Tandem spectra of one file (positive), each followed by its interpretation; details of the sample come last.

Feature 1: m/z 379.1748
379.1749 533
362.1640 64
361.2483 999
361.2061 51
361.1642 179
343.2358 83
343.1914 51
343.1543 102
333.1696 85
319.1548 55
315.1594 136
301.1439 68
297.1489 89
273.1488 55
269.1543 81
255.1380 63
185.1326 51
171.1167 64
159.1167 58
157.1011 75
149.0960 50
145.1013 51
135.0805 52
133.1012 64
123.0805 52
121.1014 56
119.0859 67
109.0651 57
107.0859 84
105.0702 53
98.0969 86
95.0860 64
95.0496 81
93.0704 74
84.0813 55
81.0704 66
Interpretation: C20H27O7+; most likely C20H26O7 as [M+H]+. No structure assigned. Observed at 6.3 min.

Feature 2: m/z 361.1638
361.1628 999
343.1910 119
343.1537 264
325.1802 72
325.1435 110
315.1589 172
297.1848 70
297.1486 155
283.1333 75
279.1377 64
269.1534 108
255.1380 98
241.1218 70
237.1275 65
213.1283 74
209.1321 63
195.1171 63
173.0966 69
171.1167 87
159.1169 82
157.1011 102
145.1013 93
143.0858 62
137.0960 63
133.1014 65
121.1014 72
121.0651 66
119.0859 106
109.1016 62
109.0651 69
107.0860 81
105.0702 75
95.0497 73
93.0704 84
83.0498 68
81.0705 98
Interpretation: Best ion formula, uncertain: C18H26NaO6+. Confidence 0.73. Observed at 6.4 min.
Annotated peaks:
- 81.0705 C6H9+
- 83.0498 C5H7O+
- 93.0704 C7H9+
- 95.0497 C6H7O+
- 105.0702 C8H9+
- 107.0860 C8H11+
- 109.0651 C7H9O+
- 109.1016 C8H13+
- 119.0859 C9H11+
- 121.0651 C8H9O+
- 137.0960 C9H13O+
- 143.0858 C11H11+
- 145.1013 C11H13+
- 157.1011 C12H13+
- 159.1169 C12H15+
- 171.1167 C13H15+
- 173.0966 C12H13O+
- 195.1171 C15H15+
- 209.1321 C16H17+
- 213.1283 C15H17O+
- 237.1275 C17H17O+
- 255.1380 C17H19O2+
- 269.1534 C18H21O2+ loss of H5NaO4
- 283.1333 C18H19O3+ loss of H7NaO3
- 361.1628 C18H26NaO6+ precursor

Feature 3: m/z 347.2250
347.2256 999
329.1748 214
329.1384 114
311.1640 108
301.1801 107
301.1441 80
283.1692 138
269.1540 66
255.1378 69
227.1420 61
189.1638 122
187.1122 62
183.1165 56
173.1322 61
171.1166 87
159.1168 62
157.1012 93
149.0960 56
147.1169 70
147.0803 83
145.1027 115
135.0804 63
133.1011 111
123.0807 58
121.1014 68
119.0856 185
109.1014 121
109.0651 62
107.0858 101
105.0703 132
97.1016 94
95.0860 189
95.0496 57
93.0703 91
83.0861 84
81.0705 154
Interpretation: Fragments with one fitting formula: 159.1168 C12H15+, 157.1012 C12H13+, 147.1169 C11H15+, 135.0804 C9H11O+, 123.0807 C8H11O+, 119.0856 C9H11+, 109.1014 C8H13+, 109.0651 C7H9O+, 107.0858 C8H11+, 105.0703 C8H9+, 97.1016 C7H13+, 95.0860 C7H11+, 95.0496 C6H7O+, 93.0703 C7H9+, 83.0861 C6H11+, 81.0705 C6H9+. No formula scored well. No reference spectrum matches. Observed at 6.4 min.

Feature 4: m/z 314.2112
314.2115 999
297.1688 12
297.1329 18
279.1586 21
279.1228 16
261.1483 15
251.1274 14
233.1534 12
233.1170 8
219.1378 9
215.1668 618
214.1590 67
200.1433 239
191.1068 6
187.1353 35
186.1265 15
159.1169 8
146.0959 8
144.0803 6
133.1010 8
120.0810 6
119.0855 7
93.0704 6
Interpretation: C20H28NO2+; most likely C20H27NO2 as [M+H]+. No structure assigned. Confidence 0.73. Observed at 6.2 min.
Annotated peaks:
- 200.1433 C14H18N+
- 214.1590 C15H20N+
- 215.1668 C15H21N+•
- 314.2115 C20H28NO2+ precursor

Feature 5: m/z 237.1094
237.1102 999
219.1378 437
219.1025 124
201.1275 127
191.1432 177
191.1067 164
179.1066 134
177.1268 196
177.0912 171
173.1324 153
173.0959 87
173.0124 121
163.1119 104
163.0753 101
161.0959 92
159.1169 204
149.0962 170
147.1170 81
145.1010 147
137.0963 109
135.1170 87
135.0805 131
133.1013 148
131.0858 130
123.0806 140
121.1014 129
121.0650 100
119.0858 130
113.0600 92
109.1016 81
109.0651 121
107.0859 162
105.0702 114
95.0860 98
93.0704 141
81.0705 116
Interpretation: Best ion formula, uncertain: C11H18NaO4+. Confidence 0.59. Observed at 6.3 min.
Annotated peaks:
- 81.0705 C6H9+
- 93.0704 C7H9+
- 95.0860 C7H11+
- 105.0702 C8H9+
- 107.0859 C8H11+
- 109.0651 C7H9O+
- 109.1016 C8H13+
- 113.0600 C6H9O2+
- 119.0858 C9H11+
- 121.0650 C8H9O+
- 123.0806 C8H11O+
- 131.0858 C10H11+
- 135.0805 C9H11O+
- 135.1170 C10H15+
- 137.0963 C9H13O+
- 145.1010 C11H13+ loss of H5NaO4
- 149.0962 C10H13O+ loss of CH5NaO3
- 161.0959 C11H13O+ loss of H5NaO3
- 163.0753 C10H11O2+ loss of CH7NaO2
- 163.1119 C11H15O+ loss of H3NaO3
- 177.0912 C11H13O2+ loss of H5NaO2
- 179.1066 C11H15O2+ loss of H3NaO2
- 237.1102 C11H18NaO4+ precursor

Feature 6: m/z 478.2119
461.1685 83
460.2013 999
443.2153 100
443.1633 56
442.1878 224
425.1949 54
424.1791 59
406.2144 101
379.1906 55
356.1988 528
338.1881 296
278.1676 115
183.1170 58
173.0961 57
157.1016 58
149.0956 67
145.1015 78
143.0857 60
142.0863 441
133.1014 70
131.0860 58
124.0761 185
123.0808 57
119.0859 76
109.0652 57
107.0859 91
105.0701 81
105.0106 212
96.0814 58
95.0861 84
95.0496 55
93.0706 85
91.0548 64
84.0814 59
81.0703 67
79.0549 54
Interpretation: Fragments with one fitting formula: 173.0961 C12H13O+, 157.1016 C12H13+, 145.1015 C11H13+, 143.0857 C11H11+, 142.0863 C7H12NO2+, 131.0860 C10H11+, 124.0761 C7H10NO+, 123.0808 C8H11O+, 119.0859 C9H11+, 109.0652 C7H9O+, 107.0859 C8H11+, 105.0701 C8H9+, 96.0814 C6H10N+, 95.0861 C7H11+, 95.0496 C6H7O+, 91.0548 C7H7+, 84.0814 C5H10N+, 81.0703 C6H9+, 79.0549 C6H7+. No formula scored well. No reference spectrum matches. Observed at 6.2 min.

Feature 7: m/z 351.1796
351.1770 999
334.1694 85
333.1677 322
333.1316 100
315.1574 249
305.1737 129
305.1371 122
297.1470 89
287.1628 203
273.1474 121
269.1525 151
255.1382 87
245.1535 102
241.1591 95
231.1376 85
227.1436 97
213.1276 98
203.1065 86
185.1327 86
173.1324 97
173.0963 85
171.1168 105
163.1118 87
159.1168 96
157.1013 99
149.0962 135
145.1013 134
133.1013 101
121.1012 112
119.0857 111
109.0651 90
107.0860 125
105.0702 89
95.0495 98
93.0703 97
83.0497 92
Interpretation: Precursor loses C6H12O6 to 171.1168. Fragments with one fitting formula: 171.1168 C13H15+, 163.1118 C11H15O+, 159.1168 C12H15+, 157.1013 C12H13+, 149.0962 C10H13O+, 145.1013 C11H13+, 119.0857 C9H11+, 109.0651 C7H9O+, 107.0860 C8H11+, 105.0702 C8H9+, 95.0495 C6H7O+, 93.0703 C7H9+, 83.0497 C5H7O+. No formula scored well. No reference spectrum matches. Observed at 6.4 min.

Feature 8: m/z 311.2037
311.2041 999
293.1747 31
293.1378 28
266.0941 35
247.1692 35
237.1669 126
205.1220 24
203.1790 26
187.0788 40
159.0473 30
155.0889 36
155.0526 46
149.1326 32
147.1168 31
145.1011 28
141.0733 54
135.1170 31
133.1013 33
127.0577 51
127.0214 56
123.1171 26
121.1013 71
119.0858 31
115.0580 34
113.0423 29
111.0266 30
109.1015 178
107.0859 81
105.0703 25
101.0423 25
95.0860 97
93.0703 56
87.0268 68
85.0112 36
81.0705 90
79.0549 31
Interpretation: Fragments with one fitting formula: 149.1326 C11H17+, 147.1168 C11H15+, 135.1170 C10H15+, 123.1171 C9H15+, 119.0858 C9H11+, 109.1015 C8H13+, 107.0859 C8H11+, 105.0703 C8H9+, 95.0860 C7H11+, 93.0703 C7H9+, 81.0705 C6H9+, 79.0549 C6H7+. No formula scored well. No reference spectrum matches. Observed at 6.4 min.

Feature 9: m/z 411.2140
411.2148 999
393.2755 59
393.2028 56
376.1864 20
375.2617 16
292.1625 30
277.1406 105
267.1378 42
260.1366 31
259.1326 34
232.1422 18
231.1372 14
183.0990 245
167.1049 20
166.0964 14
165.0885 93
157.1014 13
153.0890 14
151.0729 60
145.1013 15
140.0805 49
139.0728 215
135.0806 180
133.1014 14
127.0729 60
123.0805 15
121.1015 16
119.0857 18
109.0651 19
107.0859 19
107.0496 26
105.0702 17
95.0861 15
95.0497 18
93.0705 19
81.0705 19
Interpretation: C21H27N6O3+; most likely C21H26N6O3 as [M+H]+. No structure assigned. Class: Benzene and substituted derivatives. Confidence 0.88. Observed at 6.4 min.
Candidates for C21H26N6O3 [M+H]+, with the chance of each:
- 0.21 CC(C)(c1ccc(O)cc1)c1ccc(OCC(O)CNc2nc(N)nc(N)n2)cc1 (in silico)
- 0.79 not listed
Annotated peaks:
- 81.0705 C6H9+
- 93.0705 C7H9+
- 95.0497 C6H7O+
- 95.0861 C7H11+
- 105.0702 C8H9+
- 107.0496 C7H7O+
- 107.0859 C8H11+
- 109.0651 C7H9O+
- 119.0857 C9H11+
- 123.0805 C8H11O+
- 135.0806 C9H11O+
- 145.1013 C11H13+
- 157.1014 C12H13+
- 165.0885 C6H9N6+
- 167.1049 C6H11N6+
- 183.0990 C6H11N6O+
- 277.1406 C12H17N6O2+
- 411.2148 C21H27N6O3+ precursor

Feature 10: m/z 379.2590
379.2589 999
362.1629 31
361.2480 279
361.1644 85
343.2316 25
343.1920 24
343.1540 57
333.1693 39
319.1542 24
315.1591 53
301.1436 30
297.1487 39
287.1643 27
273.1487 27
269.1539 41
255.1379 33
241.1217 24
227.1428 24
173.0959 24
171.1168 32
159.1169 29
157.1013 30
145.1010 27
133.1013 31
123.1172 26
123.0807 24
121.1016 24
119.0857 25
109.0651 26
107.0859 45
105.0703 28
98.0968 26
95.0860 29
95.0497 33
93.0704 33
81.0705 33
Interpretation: Best ion formula, uncertain: C21H35N2O4+. Observed at 6.4 min.

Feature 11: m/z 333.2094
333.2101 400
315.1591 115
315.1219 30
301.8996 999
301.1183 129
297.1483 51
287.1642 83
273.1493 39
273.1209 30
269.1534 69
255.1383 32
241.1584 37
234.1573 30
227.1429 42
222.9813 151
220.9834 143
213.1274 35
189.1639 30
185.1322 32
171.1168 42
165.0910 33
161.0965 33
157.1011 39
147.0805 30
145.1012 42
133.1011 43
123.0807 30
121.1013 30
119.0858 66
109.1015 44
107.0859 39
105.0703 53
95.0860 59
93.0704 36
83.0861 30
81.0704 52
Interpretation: Fragments with one fitting formula: 119.0858 C9H11+, 105.0703 C8H9+, 95.0860 C7H11+, 81.0704 C6H9+. No formula scored well. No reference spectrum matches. Observed at 6.2 min.

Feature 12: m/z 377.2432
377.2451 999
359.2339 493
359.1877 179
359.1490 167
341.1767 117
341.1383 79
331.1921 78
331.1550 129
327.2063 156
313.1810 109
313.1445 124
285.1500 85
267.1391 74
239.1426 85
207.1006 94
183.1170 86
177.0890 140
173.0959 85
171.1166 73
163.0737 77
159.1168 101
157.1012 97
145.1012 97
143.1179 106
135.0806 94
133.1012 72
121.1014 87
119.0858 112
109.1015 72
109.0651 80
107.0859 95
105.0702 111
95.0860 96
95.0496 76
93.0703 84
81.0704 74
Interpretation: C21H33N2O4+; most likely C21H32N2O4 as [M+H]+. No structure assigned. Confidence 0.85. Observed at 6.4 min.
Annotated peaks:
- 81.0704 C6H9+
- 93.0703 C7H9+
- 95.0496 C6H7O+
- 95.0860 C7H11+
- 105.0702 C8H9+
- 107.0859 C8H11+
- 109.0651 C7H9O+
- 109.1015 C8H13+
- 119.0858 C9H11+
- 135.0806 C9H11O+
- 143.1179 C7H15N2O+
- 145.1012 C11H13+
- 157.1012 C12H13+
- 159.1168 C12H15+
- 171.1166 C13H15+
- 173.0959 C12H13O+
- 183.1170 C14H15+
- 267.1391 C18H19O2+
- 285.1500 C18H21O3+ loss of C3H12N2O
- 313.1810 C20H25O3+ loss of CH8N2O
- 331.1921 C20H27O4+ loss of CH6N2
- 359.2339 C21H31N2O3+ loss of H2O
- 377.2451 C21H33N2O4+ precursor

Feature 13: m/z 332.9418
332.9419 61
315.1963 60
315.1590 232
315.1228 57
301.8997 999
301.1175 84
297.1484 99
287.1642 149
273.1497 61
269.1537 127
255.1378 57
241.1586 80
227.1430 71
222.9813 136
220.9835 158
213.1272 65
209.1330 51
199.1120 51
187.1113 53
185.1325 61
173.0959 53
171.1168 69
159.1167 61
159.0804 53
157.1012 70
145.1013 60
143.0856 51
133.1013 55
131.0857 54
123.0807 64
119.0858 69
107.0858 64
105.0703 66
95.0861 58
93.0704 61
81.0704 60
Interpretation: Precursor loses CH5N to 301.8997. Fragments with one fitting formula: 131.0857 C10H11+, 123.0807 C8H11O+, 119.0858 C9H11+, 107.0858 C8H11+, 105.0703 C8H9+, 95.0861 C7H11+, 93.0704 C7H9+, 81.0704 C6H9+. No formula scored well. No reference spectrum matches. Observed at 6.3 min.

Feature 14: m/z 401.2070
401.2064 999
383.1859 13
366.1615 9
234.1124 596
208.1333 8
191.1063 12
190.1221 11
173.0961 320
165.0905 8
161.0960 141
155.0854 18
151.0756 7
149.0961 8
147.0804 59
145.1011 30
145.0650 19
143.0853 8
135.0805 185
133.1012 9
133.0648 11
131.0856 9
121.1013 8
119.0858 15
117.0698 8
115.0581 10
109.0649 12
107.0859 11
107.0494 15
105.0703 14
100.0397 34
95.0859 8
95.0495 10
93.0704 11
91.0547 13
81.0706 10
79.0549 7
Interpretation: C22H29N2O5+; most likely C22H28N2O5 as [M+H]+. No structure assigned. Confidence 0.87. Observed at 6.2 min.
Candidates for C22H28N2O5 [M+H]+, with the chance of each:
- 0.20 CC(Cc1ccc(OCC2CNC(=O)O2)cc1)NCC(O)COc1ccccc1 (in silico)
- 0.80 not listed
Annotated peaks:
- 100.0397 C4H6NO2+
- 135.0805 C9H11O+
- 145.1011 C11H13+
- 147.0804 C10H11O+
- 161.0960 C11H13O+
- 173.0961 C12H13O+
- 234.1124 C13H16NO3+
- 401.2064 C22H29N2O5+ precursor

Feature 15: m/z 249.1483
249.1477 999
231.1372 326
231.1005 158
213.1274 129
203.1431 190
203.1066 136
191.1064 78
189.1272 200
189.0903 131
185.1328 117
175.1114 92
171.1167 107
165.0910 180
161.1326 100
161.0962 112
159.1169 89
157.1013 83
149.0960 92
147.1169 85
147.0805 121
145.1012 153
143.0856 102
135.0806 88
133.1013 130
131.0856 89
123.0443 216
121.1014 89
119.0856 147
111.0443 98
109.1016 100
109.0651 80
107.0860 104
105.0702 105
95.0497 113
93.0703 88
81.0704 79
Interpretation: C15H21O3+; most likely C15H20O3 as [M+H]+. No structure assigned. Class: Prenol lipids. Confidence 0.80. Observed at 6.4 min.
Annotated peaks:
- 81.0704 C6H9+
- 93.0703 C7H9+
- 95.0497 C6H7O+
- 105.0702 C8H9+
- 107.0860 C8H11+
- 109.0651 C7H9O+
- 109.1016 C8H13+
- 111.0443 C6H7O2+
- 119.0856 C9H11+
- 123.0443 C7H7O2+
- 131.0856 C10H11+
- 135.0806 C9H11O+
- 143.0856 C11H11+
- 145.1012 C11H13+
- 147.0805 C10H11O+
- 147.1169 C11H15+
- 149.0960 C10H13O+
- 157.1013 C12H13+ loss of C3H8O3
- 159.1169 C12H15+ loss of C3H6O3
- 161.0962 C11H13O+ loss of C4H8O2
- 161.1326 C12H17+ loss of C3H4O3
- 165.0910 C10H13O2+ loss of C5H8O
- 171.1167 C13H15+ loss of C2H6O3
- 175.1114 C12H15O+ loss of C3H6O2
- 185.1328 C14H17+ loss of CH2O2 + H2O
- 189.1272 C13H17O+ loss of C2H4O2
- 191.1064 C12H15O2+ loss of C3H6O
- 203.1066 C13H15O2+ loss of C2H6O
- 203.1431 C14H19O+ loss of CH2O2
- 213.1274 C15H17O+ loss of 2 H2O
- 249.1477 C15H21O3+ precursor

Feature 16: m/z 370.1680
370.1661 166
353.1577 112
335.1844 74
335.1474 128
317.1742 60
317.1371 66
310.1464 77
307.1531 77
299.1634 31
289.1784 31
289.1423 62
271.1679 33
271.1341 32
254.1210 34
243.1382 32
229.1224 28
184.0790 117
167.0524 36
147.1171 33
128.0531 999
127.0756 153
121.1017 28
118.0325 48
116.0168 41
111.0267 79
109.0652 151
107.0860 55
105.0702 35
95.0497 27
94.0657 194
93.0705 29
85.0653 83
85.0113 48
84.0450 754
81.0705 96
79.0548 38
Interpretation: C18H28NO5S+; most likely C18H27NO5S as [M+H]+. No structure assigned. Confidence 0.80. Observed at 6.3 min.
Annotated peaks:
- 81.0705 C6H9+
- 84.0450 C4H6NO+
- 85.0113 C4H5S+
- 85.0653 C5H9O+
- 94.0657 C6H8N+
- 107.0860 C8H11+
- 109.0652 C7H9O+
- 111.0267 C6H7S+
- 116.0168 C4H6NOS+
- 118.0325 C4H8NOS+
- 127.0756 C7H11O2+
- 128.0531 C6H10NS+
- 184.0790 C9H14NOS+
- 370.1661 C18H28NO5S+ precursor

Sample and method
Source given for the study: environmental samples
Instrument: Q Exactive
Sample metadata: treatment: xenobiotic mix spike; material: seawater extracted on PPL resin; dose: 100 ng; setting: coastal seawater pier; time: 20 h; storage ph: 7
Data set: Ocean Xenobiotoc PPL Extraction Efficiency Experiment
